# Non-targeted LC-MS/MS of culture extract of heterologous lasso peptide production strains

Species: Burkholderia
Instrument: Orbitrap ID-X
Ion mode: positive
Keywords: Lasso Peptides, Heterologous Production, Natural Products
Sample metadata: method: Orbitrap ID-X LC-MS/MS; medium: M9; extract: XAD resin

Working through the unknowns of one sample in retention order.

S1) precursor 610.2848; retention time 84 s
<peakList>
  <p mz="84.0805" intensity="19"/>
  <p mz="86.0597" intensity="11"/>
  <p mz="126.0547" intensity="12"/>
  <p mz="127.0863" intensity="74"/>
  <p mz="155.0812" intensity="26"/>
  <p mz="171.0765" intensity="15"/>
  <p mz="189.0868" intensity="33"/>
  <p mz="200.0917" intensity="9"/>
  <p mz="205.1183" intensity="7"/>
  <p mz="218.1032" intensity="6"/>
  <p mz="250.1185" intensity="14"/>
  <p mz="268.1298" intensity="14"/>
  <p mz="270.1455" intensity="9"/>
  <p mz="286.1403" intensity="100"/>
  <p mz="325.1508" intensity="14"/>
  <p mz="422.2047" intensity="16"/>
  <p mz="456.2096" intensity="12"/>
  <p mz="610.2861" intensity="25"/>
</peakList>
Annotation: [M+H]+ of C26H39N7O10; a weak lead is NCC(=O)N1CCCC1C(=O)N1CC(O)CC1C(=O)NCC(=O)N1CCCC1C(=O)N1CC(O)CC1C(=O)NCC(=O)O or something close to it. Estimated probability 0.60.
Structure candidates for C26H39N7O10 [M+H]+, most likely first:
  NCC(=O)N1CCCC1C(=O)N1CC(O)CC1C(=O)NCC(=O)N1CCCC1C(=O)N1CC(O)CC1C(=O)NCC(=O)O: 0.60
  other: 0.40
Fragment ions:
  m/z 84.0805 C5H10N+
  m/z 86.0597 C4H8NO+
  m/z 126.0547 C6H8NO2+
  m/z 127.0863 C6H11N2O+
  m/z 155.0812 C7H11N2O2+
  m/z 171.0765 C7H11N2O3+
  m/z 189.0868 C7H13N2O4+
  m/z 200.0917 C9H14NO4+
  m/z 205.1183 C8H17N2O4+
  m/z 250.1185 C12H16N3O3+
  m/z 325.1508 C14H21N4O5+
  m/z 456.2096 C19H30N5O8+
  m/z 610.2861 C26H40N7O10+ precursor

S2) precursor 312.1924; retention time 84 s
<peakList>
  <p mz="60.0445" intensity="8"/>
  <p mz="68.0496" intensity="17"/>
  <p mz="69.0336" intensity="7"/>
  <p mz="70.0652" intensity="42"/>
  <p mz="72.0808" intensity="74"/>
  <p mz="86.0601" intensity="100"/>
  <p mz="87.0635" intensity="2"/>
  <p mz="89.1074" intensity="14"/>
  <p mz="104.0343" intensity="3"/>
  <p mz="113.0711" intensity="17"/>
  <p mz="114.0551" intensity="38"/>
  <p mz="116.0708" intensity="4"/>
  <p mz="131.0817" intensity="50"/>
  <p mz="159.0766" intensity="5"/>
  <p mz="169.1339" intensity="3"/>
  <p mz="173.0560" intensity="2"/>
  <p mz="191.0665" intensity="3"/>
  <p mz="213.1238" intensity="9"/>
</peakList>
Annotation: [M+H]+ of C15H25N3O4; a weak lead is Val-pro-pro, CC(C)C(N)C(=O)N1CCCC1C(=O)N1CCCC1C(=O)O or something close to it. Likely class: Polypeptides. Estimated probability 0.67.
Structure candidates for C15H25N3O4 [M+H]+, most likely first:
  Val-pro-pro, CC(C)C(N)C(=O)N1CCCC1C(=O)N1CCCC1C(=O)O: 0.67
  other: 0.33
Fragment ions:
  m/z 60.0445 C2H6NO+
  m/z 68.0496 C4H6N+
  m/z 69.0336 C4H5O+
  m/z 70.0652 C4H8N+
  m/z 72.0808 C4H10N+
  m/z 86.0601 C4H8NO+
  m/z 89.1074 C4H13N2+
  m/z 113.0711 C5H9N2O+
  m/z 114.0551 C5H8NO2+
  m/z 131.0817 C5H11N2O2+
  m/z 159.0766 C6H11N2O3+
  m/z 213.1238 C10H17N2O3+ (C5H9NO lost)

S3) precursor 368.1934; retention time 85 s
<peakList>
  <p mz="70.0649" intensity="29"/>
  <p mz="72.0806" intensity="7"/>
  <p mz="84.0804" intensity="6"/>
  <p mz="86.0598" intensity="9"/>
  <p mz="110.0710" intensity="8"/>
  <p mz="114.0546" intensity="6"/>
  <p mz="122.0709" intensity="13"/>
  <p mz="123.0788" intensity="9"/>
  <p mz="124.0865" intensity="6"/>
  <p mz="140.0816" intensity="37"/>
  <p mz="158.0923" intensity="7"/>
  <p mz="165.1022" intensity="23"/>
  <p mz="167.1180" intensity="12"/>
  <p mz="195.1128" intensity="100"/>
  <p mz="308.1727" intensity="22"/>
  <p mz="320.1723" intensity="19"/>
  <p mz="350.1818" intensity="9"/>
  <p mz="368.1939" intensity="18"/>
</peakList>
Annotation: Best ion formula, uncertain: C16H26N5O5+. Estimated probability 0.84.
Fragment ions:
  m/z 70.0649 C4H8N+
  m/z 72.0806 C4H10N+
  m/z 84.0804 C5H10N+
  m/z 86.0598 C4H8NO+
  m/z 110.0710 C5H8N3+
  m/z 114.0546 C5H8NO2+
  m/z 122.0709 C6H8N3+
  m/z 124.0865 C6H10N3+
  m/z 140.0816 C6H10N3O+
  m/z 158.0923 C6H12N3O2+
  m/z 165.1022 C9H13N2O+
  m/z 167.1180 C9H15N2O+
  m/z 195.1128 C10H15N2O2+
  m/z 308.1727 C14H22N5O3+ (C2H4O2 lost)
  m/z 320.1723 C15H22N5O3+ (CH4O2 lost)
  m/z 350.1818 C16H24N5O4+ (H2O lost)
  m/z 368.1939 C16H26N5O5+ precursor

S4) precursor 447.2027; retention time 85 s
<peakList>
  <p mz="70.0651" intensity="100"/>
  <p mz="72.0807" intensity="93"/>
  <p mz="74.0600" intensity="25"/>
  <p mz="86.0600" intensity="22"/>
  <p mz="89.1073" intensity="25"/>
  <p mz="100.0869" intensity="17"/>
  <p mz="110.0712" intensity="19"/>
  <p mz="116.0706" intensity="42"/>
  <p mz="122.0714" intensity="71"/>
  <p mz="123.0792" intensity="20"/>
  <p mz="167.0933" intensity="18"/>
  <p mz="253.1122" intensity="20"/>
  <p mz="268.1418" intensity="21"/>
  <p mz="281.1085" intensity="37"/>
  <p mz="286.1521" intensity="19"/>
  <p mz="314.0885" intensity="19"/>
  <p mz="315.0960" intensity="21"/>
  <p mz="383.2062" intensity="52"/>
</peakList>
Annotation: Best ion formula, uncertain: C17H31N6O6S+. Estimated probability 0.53.
Fragment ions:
  m/z 70.0651 C4H8N+
  m/z 72.0807 C4H10N+
  m/z 74.0600 C3H8NO+
  m/z 86.0600 C4H8NO+
  m/z 89.1073 C4H13N2+
  m/z 100.0869 C4H10N3+
  m/z 110.0712 C5H8N3+
  m/z 116.0706 C5H10NO2+
  m/z 122.0714 C6H8N3+
  m/z 123.0792 C6H9N3+•
  m/z 167.0933 C7H11N4O+
  m/z 253.1122 C11H17N4OS+
  m/z 268.1418 C13H20N2O4+•
  m/z 281.1085 C14H19NO3S+•
  m/z 286.1521 C13H22N2O5+•

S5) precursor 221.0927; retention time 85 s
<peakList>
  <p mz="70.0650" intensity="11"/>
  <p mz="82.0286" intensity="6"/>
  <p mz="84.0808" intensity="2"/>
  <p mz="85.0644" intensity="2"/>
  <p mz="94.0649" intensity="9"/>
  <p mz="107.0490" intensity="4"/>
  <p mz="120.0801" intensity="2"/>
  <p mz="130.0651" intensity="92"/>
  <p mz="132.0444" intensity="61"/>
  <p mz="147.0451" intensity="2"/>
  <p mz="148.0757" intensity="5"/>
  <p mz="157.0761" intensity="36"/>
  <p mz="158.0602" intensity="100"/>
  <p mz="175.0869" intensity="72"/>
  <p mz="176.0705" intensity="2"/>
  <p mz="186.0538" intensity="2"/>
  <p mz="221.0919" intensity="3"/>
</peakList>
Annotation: Tentatively Oxindolylalanine, NC(CC1C(=O)Nc2ccccc21)C(=O)O (C11H12N2O3, [M+H]+). Estimated probability 0.53.
Structure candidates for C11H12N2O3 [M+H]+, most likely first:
  Oxindolylalanine, NC(CC1C(=O)Nc2ccccc21)C(=O)O: 0.53
  O=C(O)C1CC2c3ccccc3NOC2N1: 0.04
  2-(3-amino-2-oxo-3,4-dihydro-1H-quinolin-4-yl)acetic acid, NC1C(=O)Nc2ccccc2C1CC(=O)O: 0.04
  O=C(O)C1CC2(O)c3ccccc3NC2N1: 0.03
  other: 0.36
Fragment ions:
  m/z 70.0650 C4H8N+
  m/z 82.0286 C4H4NO+
  m/z 94.0649 C6H8N+
  m/z 107.0490 C7H7O+
  m/z 130.0651 C9H8N+ (C2H5NO3 lost)
  m/z 132.0444 C8H6NO+ (C3H7NO2 lost)
  m/z 148.0757 C9H10NO+ (C2H3NO2 lost)
  m/z 157.0761 C10H9N2+ (CH2O2 + H2O lost)
  m/z 158.0602 C10H8NO+ (CH5NO2 lost)
  m/z 175.0869 C10H11N2O+ (CH2O2 lost)
  m/z 221.0919 C11H13N2O3+ precursor

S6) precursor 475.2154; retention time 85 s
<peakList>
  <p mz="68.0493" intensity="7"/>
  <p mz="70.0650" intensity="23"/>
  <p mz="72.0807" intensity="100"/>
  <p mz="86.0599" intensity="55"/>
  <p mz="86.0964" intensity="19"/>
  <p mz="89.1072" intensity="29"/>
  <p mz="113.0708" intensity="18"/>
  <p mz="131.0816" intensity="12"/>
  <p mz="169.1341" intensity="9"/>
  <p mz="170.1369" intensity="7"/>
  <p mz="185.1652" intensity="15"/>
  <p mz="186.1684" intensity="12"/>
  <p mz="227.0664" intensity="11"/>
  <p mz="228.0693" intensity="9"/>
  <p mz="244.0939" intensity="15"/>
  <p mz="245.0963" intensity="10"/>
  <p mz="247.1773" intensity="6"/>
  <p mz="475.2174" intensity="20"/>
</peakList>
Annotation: Best ion formula, uncertain: C18H31N6O9+. Estimated probability 0.53.
Fragment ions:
  m/z 68.0493 C4H6N+
  m/z 70.0650 C4H8N+
  m/z 72.0807 C4H10N+
  m/z 86.0599 C4H8NO+
  m/z 86.0964 C5H12N+
  m/z 89.1072 C4H13N2+
  m/z 113.0708 C5H9N2O+
  m/z 131.0816 C5H11N2O2+
  m/z 169.1341 C9H17N2O+
  m/z 185.1652 C10H21N2O+
  m/z 227.0664 C9H11N2O5+
  m/z 244.0939 C11H16O6+•
  m/z 247.1773 C10H23N4O3+
  m/z 475.2174 C18H31N6O9+ precursor

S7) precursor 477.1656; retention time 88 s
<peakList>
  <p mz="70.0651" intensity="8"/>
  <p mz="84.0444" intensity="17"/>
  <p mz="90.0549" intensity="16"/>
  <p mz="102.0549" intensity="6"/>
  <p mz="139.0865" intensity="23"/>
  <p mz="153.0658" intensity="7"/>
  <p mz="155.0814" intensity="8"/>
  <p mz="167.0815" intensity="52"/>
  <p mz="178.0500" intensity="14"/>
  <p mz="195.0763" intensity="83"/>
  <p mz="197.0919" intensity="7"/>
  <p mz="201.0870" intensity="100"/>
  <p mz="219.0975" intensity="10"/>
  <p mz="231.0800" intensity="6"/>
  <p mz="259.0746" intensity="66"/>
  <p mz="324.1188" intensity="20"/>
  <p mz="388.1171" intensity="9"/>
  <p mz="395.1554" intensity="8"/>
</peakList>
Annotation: Ion C18H29N4O9S+, likely [M+H]+ of C18H28N4O9S; structure open. Estimated probability 0.82.
Structure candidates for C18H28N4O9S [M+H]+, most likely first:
  CC(NC(=O)C(CCC(=O)O)NC(=O)C(CCS(C)=O)NC(=O)C1CCC(=O)N1)C(=O)O (in silico): 0.10
  other: 0.90
Fragment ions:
  m/z 70.0651 C4H8N+
  m/z 84.0444 C4H6NO+
  m/z 90.0549 C3H8NO2+
  m/z 102.0549 C4H8NO2+
  m/z 139.0865 C7H11N2O+
  m/z 153.0658 C7H9N2O2+
  m/z 155.0814 C7H11N2O2+
  m/z 167.0815 C8H11N2O2+
  m/z 178.0500 C9H8NO3+
  m/z 195.0763 C9H11N2O3+
  m/z 197.0919 C9H13N2O3+
  m/z 201.0870 C8H13N2O4+
  m/z 219.0975 C8H15N2O5+
  m/z 324.1188 C14H18N3O6+
  m/z 388.1171 C15H22N3O7S+ (C3H7NO2 lost)
  m/z 395.1554 C17H23N4O7+ (CH6O2S lost)

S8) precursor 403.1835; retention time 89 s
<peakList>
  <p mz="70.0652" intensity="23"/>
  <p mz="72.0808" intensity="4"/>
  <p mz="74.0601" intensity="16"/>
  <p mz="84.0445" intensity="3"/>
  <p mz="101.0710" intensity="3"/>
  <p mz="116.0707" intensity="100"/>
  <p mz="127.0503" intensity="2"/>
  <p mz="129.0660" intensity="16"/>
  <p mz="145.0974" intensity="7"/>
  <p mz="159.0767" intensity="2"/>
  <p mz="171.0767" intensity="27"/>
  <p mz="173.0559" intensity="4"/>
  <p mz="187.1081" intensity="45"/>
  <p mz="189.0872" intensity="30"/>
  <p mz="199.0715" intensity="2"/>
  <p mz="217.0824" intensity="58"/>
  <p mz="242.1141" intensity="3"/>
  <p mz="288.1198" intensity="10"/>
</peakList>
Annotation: Best ion formula, uncertain: C16H27N4O8+. This ion alone may not settle the call. Estimated probability 0.55.
Fragment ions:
  m/z 70.0652 C4H8N+
  m/z 74.0601 C3H8NO+
  m/z 116.0707 C5H10NO2+
  m/z 129.0660 C5H9N2O2+
  m/z 145.0974 C6H13N2O2+
  m/z 171.0767 C7H11N2O3+
  m/z 187.1081 C8H15N2O3+
  m/z 189.0872 C7H13N2O4+
  m/z 217.0824 C8H13N2O5+
  m/z 288.1198 C11H18N3O6+

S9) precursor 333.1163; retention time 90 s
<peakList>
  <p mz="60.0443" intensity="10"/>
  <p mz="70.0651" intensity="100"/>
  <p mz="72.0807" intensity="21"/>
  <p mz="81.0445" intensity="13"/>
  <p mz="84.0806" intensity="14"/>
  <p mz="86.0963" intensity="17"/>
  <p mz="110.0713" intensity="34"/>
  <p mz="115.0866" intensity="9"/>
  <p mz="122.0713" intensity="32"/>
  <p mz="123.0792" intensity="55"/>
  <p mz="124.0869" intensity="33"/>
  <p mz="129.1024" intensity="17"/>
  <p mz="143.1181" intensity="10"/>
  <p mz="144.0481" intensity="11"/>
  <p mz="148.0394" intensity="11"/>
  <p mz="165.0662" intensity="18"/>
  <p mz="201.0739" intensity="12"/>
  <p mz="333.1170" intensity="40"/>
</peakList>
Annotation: Precursor loses C5H8O4 to 201.0739. By mass alone: 143.1181 C7H15N2O+, 129.1024 C6H13N2O+, 124.0869 C6H10N3+, 122.0713 C6H8N3+, 115.0866 C5H11N2O+, 110.0713 C5H8N3+, 86.0963 C5H12N+, 84.0806 C5H10N+, 81.0445 C4H5N2+, 72.0807 C4H10N+, 70.0651 C4H8N+, 60.0443 C2H6NO+. Candidate ion formulas, none certain: C10H17N6O7+ (89% of fragment height).

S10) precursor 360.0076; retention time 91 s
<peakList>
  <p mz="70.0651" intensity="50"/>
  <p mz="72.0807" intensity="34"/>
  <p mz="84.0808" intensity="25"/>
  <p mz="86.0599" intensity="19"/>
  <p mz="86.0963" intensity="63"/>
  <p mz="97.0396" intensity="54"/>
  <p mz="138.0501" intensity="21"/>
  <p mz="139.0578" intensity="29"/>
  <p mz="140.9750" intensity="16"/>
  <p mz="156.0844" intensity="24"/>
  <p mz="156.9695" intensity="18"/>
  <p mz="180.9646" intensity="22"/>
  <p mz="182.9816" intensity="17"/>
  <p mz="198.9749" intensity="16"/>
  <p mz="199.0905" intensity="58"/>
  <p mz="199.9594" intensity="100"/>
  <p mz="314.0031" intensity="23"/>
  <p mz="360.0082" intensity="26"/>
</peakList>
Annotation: By mass alone: 97.0396 C4H5N2O+, 86.0963 C5H12N+, 86.0599 C4H8NO+, 84.0808 C5H10N+, 72.0807 C4H10N+, 70.0651 C4H8N+.

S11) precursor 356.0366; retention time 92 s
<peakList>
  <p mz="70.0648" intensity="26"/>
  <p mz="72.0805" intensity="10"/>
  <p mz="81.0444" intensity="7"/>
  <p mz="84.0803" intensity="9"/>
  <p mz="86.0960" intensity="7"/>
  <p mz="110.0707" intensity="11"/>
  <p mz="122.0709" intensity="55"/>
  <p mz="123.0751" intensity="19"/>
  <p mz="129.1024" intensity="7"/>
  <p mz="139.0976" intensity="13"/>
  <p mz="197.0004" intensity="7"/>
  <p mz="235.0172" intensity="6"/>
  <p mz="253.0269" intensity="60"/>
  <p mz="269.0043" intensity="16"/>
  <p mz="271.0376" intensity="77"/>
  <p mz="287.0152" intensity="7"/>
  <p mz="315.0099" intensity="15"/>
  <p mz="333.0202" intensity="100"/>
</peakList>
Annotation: By mass alone: 139.0976 C6H11N4+, 129.1024 C6H13N2O+, 122.0709 C6H8N3+, 86.0960 C5H12N+, 84.0803 C5H10N+, 81.0444 C4H5N2+, 72.0805 C4H10N+, 70.0648 C4H8N+.

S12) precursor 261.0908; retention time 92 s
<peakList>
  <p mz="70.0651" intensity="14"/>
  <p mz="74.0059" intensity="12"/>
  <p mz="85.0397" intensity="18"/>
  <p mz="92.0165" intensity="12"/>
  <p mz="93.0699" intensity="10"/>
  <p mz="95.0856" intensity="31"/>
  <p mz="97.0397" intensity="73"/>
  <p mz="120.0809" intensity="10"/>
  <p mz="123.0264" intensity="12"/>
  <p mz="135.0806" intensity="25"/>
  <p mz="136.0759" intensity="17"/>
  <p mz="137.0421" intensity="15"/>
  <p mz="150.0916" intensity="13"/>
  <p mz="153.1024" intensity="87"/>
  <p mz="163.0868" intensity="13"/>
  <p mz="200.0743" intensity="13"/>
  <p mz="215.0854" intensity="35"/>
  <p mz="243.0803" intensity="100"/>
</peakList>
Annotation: [M+H]+ of C10H16N2O4S; a weak lead is Biotin sulfoxide, O=C(O)CCCCC1C2NC(=O)NC2C[S+]1[O-] or something close to it. Likely class: Biotin and derivatives. Estimated probability 0.51.
Structure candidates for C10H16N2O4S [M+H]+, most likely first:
  Biotin sulfoxide, O=C(O)CCCCC1C2NC(=O)NC2C[S+]1[O-]: 0.42
  O=C(O)CCCCC1SC(O)C2NC(=O)NC12: 0.04
  O=C(O)CCCCC1SCC2NC(=O)NC21O: 0.04
  other: 0.50
Fragment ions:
  m/z 70.0651 C4H8N+
  m/z 74.0059 C2H4NS+
  m/z 85.0397 C3H5N2O+
  m/z 92.0165 C2H6NOS+
  m/z 93.0699 C7H9+
  m/z 95.0856 C7H11+
  m/z 97.0397 C4H5N2O+
  m/z 120.0809 C8H10N+
  m/z 123.0264 C7H7S+
  m/z 135.0806 C9H11O+
  m/z 136.0759 C8H10NO+
  m/z 137.0421 C8H9S+
  m/z 150.0916 C9H12NO+
  m/z 153.1024 C8H13N2O+
  m/z 163.0868 C9H11N2O+ (CH6O3S lost)
  m/z 200.0743 C9H14NO2S+ (CH3NO2 lost)
  m/z 215.0854 C9H15N2O2S+ (CH2O2 lost)
  m/z 243.0803 C10H15N2O3S+ (H2O lost)

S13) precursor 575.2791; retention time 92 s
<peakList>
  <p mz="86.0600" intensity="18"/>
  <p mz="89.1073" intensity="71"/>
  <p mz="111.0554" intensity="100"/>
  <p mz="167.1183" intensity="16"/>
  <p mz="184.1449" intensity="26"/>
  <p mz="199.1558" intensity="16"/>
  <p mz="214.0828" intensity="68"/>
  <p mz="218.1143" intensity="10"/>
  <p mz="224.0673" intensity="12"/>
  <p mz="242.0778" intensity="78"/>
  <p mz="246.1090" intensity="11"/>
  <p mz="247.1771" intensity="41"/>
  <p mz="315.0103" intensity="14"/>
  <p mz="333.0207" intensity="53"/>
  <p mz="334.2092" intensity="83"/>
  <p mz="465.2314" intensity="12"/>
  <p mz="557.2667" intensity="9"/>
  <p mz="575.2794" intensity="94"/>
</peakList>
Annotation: Ion C22H39N8O10+, likely [M+H]+ of C22H38N8O10; structure open. Estimated probability 0.75.
Fragment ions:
  m/z 86.0600 C4H8NO+
  m/z 89.1073 C4H13N2+
  m/z 111.0554 C5H7N2O+
  m/z 167.1183 C9H15N2O+
  m/z 184.1449 C9H18N3O+
  m/z 199.1558 C9H19N4O+
  m/z 247.1771 C10H23N4O3+
  m/z 334.2092 C13H28N5O5+
  m/z 465.2314 C17H33N6O9+
  m/z 557.2667 C22H37N8O9+ (H2O lost)
  m/z 575.2794 C22H39N8O10+ precursor

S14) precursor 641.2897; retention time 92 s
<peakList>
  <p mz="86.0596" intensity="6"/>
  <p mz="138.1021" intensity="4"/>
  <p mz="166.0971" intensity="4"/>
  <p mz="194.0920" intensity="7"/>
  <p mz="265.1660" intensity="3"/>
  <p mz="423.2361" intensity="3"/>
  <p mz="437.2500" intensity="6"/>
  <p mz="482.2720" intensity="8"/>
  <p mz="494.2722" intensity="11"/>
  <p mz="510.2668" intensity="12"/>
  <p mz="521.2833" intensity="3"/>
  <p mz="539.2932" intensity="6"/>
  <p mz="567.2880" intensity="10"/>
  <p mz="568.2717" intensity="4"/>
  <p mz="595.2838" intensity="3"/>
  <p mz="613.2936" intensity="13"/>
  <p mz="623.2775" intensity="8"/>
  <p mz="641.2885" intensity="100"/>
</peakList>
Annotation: Precursor loses H2O to 623.2775, CO to 613.2936, CH2O2 to 595.2838, C2H2O3 to 567.2880. By mass alone: 166.0971 C8H12N3O+, 138.1021 C7H12N3+, 86.0596 C4H8NO+.

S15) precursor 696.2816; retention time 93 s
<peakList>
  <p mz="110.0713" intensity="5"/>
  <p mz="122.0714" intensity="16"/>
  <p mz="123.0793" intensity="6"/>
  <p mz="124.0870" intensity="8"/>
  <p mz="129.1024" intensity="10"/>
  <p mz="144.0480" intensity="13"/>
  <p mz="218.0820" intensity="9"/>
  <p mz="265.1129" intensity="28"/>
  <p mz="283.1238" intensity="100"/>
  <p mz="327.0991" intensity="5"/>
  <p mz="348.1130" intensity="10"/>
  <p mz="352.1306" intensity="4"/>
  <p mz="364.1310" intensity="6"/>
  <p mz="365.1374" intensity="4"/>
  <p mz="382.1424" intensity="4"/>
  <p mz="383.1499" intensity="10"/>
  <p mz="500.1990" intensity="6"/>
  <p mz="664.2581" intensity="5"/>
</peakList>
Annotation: By mass alone: 129.1024 C6H13N2O+, 124.0870 C6H10N3+, 122.0714 C6H8N3+.

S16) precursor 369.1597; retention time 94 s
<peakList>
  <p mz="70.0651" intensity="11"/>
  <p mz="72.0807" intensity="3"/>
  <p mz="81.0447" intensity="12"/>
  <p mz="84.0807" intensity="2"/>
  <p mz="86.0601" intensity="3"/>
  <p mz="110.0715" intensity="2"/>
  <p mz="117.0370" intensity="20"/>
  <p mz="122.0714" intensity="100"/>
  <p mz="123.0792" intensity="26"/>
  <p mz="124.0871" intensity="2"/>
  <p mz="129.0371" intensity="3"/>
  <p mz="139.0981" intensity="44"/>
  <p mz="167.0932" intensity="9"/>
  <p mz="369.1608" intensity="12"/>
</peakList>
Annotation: By mass alone: 139.0981 C6H11N4+, 122.0714 C6H8N3+, 81.0447 C4H5N2+, 70.0651 C4H8N+. Candidate ion formulas, none certain: C16H25N4O4S+ (98% of fragment height).

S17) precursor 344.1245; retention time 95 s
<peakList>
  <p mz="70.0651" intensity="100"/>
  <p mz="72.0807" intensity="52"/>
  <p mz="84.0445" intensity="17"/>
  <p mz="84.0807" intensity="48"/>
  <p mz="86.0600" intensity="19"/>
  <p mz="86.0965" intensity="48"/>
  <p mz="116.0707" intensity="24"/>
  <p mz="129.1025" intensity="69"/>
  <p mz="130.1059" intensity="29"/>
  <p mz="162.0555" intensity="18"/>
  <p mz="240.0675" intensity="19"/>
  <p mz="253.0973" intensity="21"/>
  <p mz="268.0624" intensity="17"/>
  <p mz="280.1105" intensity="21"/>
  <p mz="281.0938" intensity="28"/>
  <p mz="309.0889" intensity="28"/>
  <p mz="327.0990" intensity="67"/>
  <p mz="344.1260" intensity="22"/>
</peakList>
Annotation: By mass alone: 129.1025 C6H13N2O+, 116.0707 C5H10NO2+, 86.0965 C5H12N+, 86.0600 C4H8NO+, 84.0807 C5H10N+, 84.0445 C4H6NO+, 72.0807 C4H10N+, 70.0651 C4H8N+.

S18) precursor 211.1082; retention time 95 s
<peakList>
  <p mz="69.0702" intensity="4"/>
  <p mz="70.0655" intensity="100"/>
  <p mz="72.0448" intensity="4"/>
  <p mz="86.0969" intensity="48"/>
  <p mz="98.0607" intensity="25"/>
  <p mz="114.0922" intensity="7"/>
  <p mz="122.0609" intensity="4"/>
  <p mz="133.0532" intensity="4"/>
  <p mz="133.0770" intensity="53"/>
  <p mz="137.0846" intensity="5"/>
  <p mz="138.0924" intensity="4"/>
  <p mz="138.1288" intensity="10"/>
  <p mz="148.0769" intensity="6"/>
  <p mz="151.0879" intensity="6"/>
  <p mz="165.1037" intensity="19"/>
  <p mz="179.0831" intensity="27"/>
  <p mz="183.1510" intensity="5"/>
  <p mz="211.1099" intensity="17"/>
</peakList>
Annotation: Ion C10H15N2O3+, likely [M+H]+ of C10H14N2O3; structure open. Likely class: Carboxylic acids and derivatives. This scan alone may not settle the call. Estimated probability 0.91.
Structure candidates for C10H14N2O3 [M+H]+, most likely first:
  Cyclic-Pro-hyp, O=C1C2CC(O)CN2C(=O)C2CCCN12: 0.32
  other: 0.68
Fragment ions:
  m/z 70.0655 C4H8N+
  m/z 72.0448 C3H6NO+
  m/z 86.0969 C5H12N+
  m/z 98.0607 C5H8NO+
  m/z 114.0922 C6H12NO+ (C4H3NO2 lost)
  m/z 122.0609 C7H8NO+ (C3H7NO2 lost)
  m/z 211.1099 C10H15N2O3+ precursor

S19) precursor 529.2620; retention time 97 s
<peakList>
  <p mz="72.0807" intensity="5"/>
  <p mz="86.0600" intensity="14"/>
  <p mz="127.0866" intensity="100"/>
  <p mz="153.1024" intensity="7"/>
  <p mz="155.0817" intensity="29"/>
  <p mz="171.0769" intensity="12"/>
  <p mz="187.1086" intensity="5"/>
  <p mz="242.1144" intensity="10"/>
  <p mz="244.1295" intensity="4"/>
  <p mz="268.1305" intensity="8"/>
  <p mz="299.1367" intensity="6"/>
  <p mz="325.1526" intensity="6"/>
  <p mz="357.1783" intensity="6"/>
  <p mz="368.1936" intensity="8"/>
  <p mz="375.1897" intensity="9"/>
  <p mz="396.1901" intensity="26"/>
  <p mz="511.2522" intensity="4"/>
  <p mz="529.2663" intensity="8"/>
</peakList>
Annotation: Best ion formula, uncertain: C22H37N6O9+. This ion alone may not settle the call. Estimated probability 0.88.
Fragment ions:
  m/z 72.0807 C4H10N+
  m/z 86.0600 C4H8NO+
  m/z 127.0866 C6H11N2O+
  m/z 153.1024 C8H13N2O+
  m/z 155.0817 C7H11N2O2+
  m/z 171.0769 C7H11N2O3+
  m/z 187.1086 C8H15N2O3+
  m/z 242.1144 C10H16N3O4+
  m/z 368.1936 C16H26N5O5+
  m/z 529.2663 C22H37N6O9+ precursor

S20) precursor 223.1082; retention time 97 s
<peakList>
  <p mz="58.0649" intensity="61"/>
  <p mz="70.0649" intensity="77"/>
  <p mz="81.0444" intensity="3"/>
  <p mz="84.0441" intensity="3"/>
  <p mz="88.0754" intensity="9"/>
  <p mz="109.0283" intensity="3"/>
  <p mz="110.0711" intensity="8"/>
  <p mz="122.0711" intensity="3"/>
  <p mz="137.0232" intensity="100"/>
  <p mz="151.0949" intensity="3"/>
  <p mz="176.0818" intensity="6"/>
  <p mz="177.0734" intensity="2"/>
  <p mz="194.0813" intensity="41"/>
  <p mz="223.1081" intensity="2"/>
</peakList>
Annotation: Ion C11H15N2O3+, likely [M+H]+ of C11H14N2O3; structure open. Estimated probability 0.89.
Fragment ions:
  m/z 58.0649 C3H8N+
  m/z 70.0649 C4H8N+
  m/z 88.0754 C4H10NO+
  m/z 137.0232 C7H5O3+ (C4H10N2 lost)
  m/z 194.0813 C10H12NO3+ (CH3N lost)
  m/z 223.1081 C11H15N2O3+ precursor

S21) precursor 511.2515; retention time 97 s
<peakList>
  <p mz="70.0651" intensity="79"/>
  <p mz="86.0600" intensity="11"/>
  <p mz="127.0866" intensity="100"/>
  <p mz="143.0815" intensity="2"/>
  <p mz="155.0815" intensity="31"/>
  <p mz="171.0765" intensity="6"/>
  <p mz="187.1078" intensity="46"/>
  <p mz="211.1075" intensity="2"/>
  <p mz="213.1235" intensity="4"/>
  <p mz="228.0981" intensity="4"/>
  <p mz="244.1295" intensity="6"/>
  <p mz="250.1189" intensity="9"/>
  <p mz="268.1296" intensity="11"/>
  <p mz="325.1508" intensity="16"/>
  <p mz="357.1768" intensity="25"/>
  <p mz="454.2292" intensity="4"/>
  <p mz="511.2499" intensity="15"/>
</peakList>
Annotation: [M+H]+ of C22H34N6O8; a weak lead is CC(NC(=O)C1CCCN1C(=O)CNC(=O)C1CC(O)CN1C(=O)C1CCCN1C(=O)CN)C(=O)O or something close to it. Likely class: Polypeptides. Estimated probability 0.65.
Structure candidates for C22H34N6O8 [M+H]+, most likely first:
  CC(NC(=O)C1CCCN1C(=O)CNC(=O)C1CC(O)CN1C(=O)C1CCCN1C(=O)CN)C(=O)O: 0.65
  other: 0.35
Fragment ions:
  m/z 70.0651 C4H8N+
  m/z 86.0600 C4H8NO+
  m/z 127.0866 C6H11N2O+
  m/z 155.0815 C7H11N2O2+
  m/z 171.0765 C7H11N2O3+
  m/z 187.1078 C8H15N2O3+
  m/z 213.1235 C10H17N2O3+
  m/z 228.0981 C9H14N3O4+
  m/z 244.1295 C10H18N3O4+
  m/z 250.1189 C12H16N3O3+
  m/z 268.1296 C12H18N3O4+
  m/z 325.1508 C14H21N4O5+
  m/z 357.1768 C15H25N4O6+
  m/z 454.2292 C20H32N5O7+ (C2H3NO lost)
  m/z 511.2499 C22H35N6O8+ precursor

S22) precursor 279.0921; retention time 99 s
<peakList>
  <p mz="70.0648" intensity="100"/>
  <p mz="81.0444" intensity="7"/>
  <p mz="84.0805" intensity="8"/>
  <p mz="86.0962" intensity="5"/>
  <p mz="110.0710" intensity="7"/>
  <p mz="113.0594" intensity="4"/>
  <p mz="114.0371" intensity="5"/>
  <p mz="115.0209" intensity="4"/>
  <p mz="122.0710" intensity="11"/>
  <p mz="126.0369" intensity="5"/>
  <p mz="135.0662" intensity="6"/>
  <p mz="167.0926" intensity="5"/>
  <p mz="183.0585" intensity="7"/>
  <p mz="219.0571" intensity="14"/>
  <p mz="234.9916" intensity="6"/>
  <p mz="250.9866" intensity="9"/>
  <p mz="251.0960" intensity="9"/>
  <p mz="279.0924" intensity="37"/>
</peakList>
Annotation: Candidate ion formulas, none certain: C12H15N4O2S+ (84% of fragment height). Top candidate: [M+H]+ of C12H14N4O2S. If C12H15N4O2S+: main product ions: 251.0960 C11H15N4OS+, 183.0585 C8H11N2OS+, 167.0926 C7H11N4O+, 135.0662 C6H7N4+, 126.0369 C6H8NS+, 122.0710 C6H8N3+, 115.0209 C5H7OS+, 114.0371 C5H8NS+, 113.0594 C6H9O2+, 110.0710 C5H8N3+, 84.0805 C5H10N+, 81.0444 C4H5N2+, 70.0648 C4H8N+.

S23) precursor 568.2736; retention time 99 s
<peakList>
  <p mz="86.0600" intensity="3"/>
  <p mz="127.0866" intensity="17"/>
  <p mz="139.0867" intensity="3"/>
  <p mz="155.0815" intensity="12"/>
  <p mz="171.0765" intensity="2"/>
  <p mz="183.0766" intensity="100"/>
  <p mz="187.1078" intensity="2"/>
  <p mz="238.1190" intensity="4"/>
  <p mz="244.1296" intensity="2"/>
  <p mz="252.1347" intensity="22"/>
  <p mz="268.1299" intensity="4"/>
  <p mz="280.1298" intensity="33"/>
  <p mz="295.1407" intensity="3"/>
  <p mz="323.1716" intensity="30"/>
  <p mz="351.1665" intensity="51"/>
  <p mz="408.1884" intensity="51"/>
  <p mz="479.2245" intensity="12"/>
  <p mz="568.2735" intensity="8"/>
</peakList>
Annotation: Ion C24H38N7O9+, likely [M+H]+ of C24H37N7O9; structure open. Estimated probability 0.71.
Fragment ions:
  m/z 127.0866 C6H11N2O+
  m/z 155.0815 C7H11N2O2+
  m/z 183.0766 C8H11N2O3+
  m/z 252.1347 C12H18N3O3+
  m/z 323.1716 C15H23N4O4+
  m/z 351.1665 C16H23N4O5+
  m/z 408.1884 C18H26N5O6+
  m/z 479.2245 C21H31N6O7+ (C3H7NO2 lost)
  m/z 568.2735 C24H38N7O9+ precursor

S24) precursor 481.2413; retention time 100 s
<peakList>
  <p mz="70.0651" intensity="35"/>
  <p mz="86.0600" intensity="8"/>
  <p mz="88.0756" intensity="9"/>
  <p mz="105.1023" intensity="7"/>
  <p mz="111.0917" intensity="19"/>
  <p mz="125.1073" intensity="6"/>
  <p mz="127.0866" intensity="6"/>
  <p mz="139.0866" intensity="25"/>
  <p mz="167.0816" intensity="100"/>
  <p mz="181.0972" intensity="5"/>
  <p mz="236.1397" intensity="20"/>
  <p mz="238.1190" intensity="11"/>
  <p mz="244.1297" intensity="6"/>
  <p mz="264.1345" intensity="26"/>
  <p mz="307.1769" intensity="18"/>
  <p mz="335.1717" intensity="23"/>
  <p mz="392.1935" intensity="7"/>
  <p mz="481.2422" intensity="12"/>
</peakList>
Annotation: Best ion formula, uncertain: C21H33N6O7+. This scan alone may not settle the call. Estimated probability 0.76.
Fragment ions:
  m/z 70.0651 C4H8N+
  m/z 86.0600 C4H8NO+
  m/z 88.0756 C4H10NO+
  m/z 105.1023 C4H13N2O+
  m/z 111.0917 C6H11N2+
  m/z 125.1073 C7H13N2+
  m/z 127.0866 C6H11N2O+
  m/z 139.0866 C7H11N2O+
  m/z 167.0816 C8H11N2O2+
  m/z 181.0972 C9H13N2O2+
  m/z 236.1397 C12H18N3O2+
  m/z 238.1190 C11H16N3O3+
  m/z 244.1297 C10H18N3O4+
  m/z 264.1345 C13H18N3O3+
  m/z 307.1769 C15H23N4O3+
  m/z 335.1717 C16H23N4O4+
  m/z 392.1935 C18H26N5O5+ (C3H7NO2 lost)
  m/z 481.2422 C21H33N6O7+ precursor

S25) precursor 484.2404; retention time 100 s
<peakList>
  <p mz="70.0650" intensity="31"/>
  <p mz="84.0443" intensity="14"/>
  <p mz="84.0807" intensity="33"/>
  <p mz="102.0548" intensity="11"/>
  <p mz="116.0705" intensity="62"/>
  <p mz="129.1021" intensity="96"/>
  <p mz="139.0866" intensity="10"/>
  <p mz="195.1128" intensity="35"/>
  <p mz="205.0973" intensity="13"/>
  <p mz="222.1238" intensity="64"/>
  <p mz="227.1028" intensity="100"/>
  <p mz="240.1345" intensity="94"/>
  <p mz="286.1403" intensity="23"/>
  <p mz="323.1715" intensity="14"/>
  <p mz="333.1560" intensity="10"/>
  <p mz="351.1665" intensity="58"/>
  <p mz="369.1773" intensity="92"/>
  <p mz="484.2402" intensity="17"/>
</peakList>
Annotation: Ion C21H34N5O8+, likely [M+H]+ of C21H33N5O8; structure open. Estimated probability 0.86.
Structure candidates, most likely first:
  NCCCCC(NC(=O)C1CCC(=O)N1)C(=O)NC(CCC(=O)O)C(=O)N1CCCC1C(=O)O as [M+H]+ (in silico): 0.07
  NCCCCC(NC(=O)C(N)CCC(=O)O)C(=O)NC(CCC(=O)O)C(=O)N1CCCC1C(=O)O as [M+H-H2O]+ (in silico): 0.05
  other: 0.88
Fragment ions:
  m/z 70.0650 C4H8N+
  m/z 84.0443 C4H6NO+
  m/z 84.0807 C5H10N+
  m/z 102.0548 C4H8NO2+
  m/z 116.0705 C5H10NO2+
  m/z 129.1021 C6H13N2O+
  m/z 139.0866 C7H11N2O+
  m/z 195.1128 C10H15N2O2+
  m/z 205.0973 C11H13N2O2+
  m/z 222.1238 C11H16N3O2+
  m/z 227.1028 C10H15N2O4+
  m/z 240.1345 C11H18N3O3+
  m/z 286.1403 C12H20N3O5+
  m/z 323.1715 C15H23N4O4+
  m/z 333.1560 C16H21N4O4+
  m/z 351.1665 C16H23N4O5+
  m/z 369.1773 C16H25N4O6+
  m/z 484.2402 C21H34N5O8+ precursor
